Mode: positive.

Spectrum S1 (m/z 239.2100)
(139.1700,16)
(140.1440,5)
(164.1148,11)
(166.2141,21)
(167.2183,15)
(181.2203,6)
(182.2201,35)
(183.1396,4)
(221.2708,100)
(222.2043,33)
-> The ion is C14H27N2O+. A better scan would help confirm this. Some main peaks are unassigned, so the spectrum may be mixed. It comes off at 30.6 min.

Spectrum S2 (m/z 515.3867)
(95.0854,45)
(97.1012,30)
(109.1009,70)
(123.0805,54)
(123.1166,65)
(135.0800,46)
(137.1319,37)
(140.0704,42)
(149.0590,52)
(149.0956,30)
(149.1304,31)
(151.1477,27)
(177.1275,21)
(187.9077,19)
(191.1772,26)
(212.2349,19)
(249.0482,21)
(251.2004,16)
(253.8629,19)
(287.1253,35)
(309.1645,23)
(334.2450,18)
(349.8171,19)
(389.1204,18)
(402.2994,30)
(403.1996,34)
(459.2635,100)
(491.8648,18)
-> Fragments with one fitting formula: 151.1477 C11H19+, 137.1319 C10H17+, 123.1166 C9H15+, 123.0805 C8H11O+, 109.1009 C8H13+, 97.1012 C7H13+, 95.0854 C7H11+. No confident formula. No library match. It comes off at 30.6 min.

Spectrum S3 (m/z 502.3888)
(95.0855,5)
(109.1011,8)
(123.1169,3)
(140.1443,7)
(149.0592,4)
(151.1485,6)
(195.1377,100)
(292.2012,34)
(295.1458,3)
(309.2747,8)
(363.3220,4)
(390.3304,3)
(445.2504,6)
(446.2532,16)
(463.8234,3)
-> Formula candidates: C31H52NO4+ 0.61. If C31H52NO4+: peaks explained: 195.1377 C12H19O2+, 151.1485 C11H19+, 109.1011 C8H13+, 95.0855 C7H11+. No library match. It comes off at 30.7 min.

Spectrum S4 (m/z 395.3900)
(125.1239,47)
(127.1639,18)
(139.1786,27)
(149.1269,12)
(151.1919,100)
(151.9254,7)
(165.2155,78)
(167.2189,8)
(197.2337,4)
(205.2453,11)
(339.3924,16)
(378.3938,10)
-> The ion is C26H51O2+. A better scan would help confirm this. Some main peaks are unassigned, so the spectrum may be mixed. It comes off at 30.8 min.

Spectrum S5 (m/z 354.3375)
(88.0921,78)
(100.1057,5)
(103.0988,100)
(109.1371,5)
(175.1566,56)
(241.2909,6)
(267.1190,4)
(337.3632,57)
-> The ion is C22H44NO2+. A better scan would help confirm this. Estimated probability 0.97. It comes off at 30.8 min.

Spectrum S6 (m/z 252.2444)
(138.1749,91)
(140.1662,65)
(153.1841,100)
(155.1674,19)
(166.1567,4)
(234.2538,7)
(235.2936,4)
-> The ion is C15H30N3+. A better scan would help confirm this. Some main peaks are unassigned, so the spectrum may be mixed. It comes off at 30.8 min.

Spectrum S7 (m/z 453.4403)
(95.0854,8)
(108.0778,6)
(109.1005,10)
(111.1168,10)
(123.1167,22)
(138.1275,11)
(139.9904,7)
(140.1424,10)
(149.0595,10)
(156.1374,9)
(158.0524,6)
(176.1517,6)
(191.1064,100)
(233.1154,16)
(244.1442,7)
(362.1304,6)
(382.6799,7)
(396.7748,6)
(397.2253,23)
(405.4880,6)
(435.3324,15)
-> Tentative composition C28H57N2O2+. Another ion of the same compound would help confirm this. It comes off at 30.9 min.

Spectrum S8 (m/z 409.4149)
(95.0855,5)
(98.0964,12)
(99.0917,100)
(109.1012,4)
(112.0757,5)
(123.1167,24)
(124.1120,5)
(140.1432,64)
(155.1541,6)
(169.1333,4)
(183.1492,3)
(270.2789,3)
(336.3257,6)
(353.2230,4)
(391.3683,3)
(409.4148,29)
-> Fragments with one fitting formula: 155.1541 C9H19N2+, 140.1432 C9H18N+, 123.1167 C9H15+, 99.0917 C5H11N2+, 98.0964 C6H12N+. Formula candidates: C26H53N2O+ 0.32. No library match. It comes off at 30.9 min.

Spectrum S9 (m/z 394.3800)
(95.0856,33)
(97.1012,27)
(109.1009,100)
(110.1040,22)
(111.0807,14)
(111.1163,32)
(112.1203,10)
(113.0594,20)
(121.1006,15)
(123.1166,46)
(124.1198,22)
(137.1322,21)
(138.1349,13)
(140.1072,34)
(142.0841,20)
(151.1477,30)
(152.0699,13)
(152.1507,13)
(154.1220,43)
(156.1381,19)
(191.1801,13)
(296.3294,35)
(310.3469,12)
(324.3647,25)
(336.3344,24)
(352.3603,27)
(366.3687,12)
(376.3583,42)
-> Fragments with one fitting formula: 151.1477 C11H19+, 140.1072 C8H14NO+, 137.1322 C10H17+, 123.1166 C9H15+, 121.1006 C9H13+, 111.1163 C8H15+, 111.0807 C7H11O+, 109.1009 C8H13+, 97.1012 C7H13+, 95.0856 C7H11+. Formula candidates: C24H48N3O+ 0.40. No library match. It comes off at 30.9 min.

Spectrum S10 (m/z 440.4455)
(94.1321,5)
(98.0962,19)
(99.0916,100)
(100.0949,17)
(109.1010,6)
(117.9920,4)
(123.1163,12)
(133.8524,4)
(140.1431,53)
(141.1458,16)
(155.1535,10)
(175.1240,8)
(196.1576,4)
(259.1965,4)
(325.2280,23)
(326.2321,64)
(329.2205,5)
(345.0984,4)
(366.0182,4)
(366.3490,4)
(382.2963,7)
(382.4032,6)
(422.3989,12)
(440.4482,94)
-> Tentative composition C28H58NO2+. A better scan would help confirm this. Some main peaks are unassigned, so the spectrum may be mixed. It comes off at 31.0 min.

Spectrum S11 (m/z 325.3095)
(95.0855,83) C7H11+
(97.1013,70) C7H13+
(105.0333,23)
(105.0703,19) C8H9+
(107.0856,17) C8H11+
(109.1013,78) C8H13+
(111.1168,50) C8H15+
(117.0699,15)
(121.1010,31) C9H13+
(123.1168,95) C9H15+
(125.1321,19) C9H17+
(135.0806,19)
(135.1166,26) C10H15+
(137.1327,34) C10H17+
(139.1118,19) C9H15O+
(149.1319,40) C11H17+
(151.1478,22) C11H19+
(163.1479,25) C12H19+
(165.1637,15) C12H21+
(181.1671,21)
(241.1443,23)
(241.1548,22)
(269.1668,100)
(282.3159,24)
(289.2890,24) C21H37+
(293.2960,41)
(297.2203,51)
(307.2981,61) C21H39O+
-> Ion C21H41O2+, likely [M+H]+ of C21H40O2; structure open. Estimated probability 0.85. It comes off at 31.0 min.

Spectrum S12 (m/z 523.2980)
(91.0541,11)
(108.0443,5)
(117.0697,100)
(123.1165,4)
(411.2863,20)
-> Fragments with one fitting formula: 117.0697 C9H9+, 91.0541 C7H7+. No confident formula. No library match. It comes off at 31.1 min.

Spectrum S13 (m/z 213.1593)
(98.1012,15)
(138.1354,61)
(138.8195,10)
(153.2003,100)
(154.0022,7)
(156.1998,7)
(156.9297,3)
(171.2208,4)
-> The ion is C11H21N2O2+. A better scan would help confirm this. Some main peaks are unassigned, so the spectrum may be mixed. It comes off at 31.2 min.

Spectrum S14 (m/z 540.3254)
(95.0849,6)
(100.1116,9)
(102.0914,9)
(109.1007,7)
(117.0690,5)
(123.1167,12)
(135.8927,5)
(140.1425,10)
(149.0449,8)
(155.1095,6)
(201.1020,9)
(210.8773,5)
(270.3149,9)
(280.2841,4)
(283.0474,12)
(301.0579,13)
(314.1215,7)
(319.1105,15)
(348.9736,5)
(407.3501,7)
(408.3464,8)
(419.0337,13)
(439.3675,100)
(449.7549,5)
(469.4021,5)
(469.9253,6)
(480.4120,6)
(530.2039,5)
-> Fragments with one fitting formula: 140.1425 C9H18N+, 123.1167 C9H15+, 117.0690 C9H9+, 109.1007 C8H13+, 100.1116 C6H14N+, 95.0849 C7H11+. No confident formula. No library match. It comes off at 31.3 min.

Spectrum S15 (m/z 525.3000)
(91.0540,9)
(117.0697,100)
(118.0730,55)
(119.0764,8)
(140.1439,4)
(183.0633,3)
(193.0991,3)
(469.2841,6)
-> Fragments with one fitting formula: 117.0697 C9H9+, 91.0540 C7H7+. No confident formula. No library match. It comes off at 31.3 min.

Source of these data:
Organism or sample type: Homo sapiens
Mass spectrometer: LTQ Orbitrap Velos
Sample metadata: treatment: icMERS-CoV infection; time: 48 h; method: lipidomics LC-MS/MS positive mode, HSS T3 column, LTQ Orbitrap Velos; material: primary human airway epithelial cells
Project: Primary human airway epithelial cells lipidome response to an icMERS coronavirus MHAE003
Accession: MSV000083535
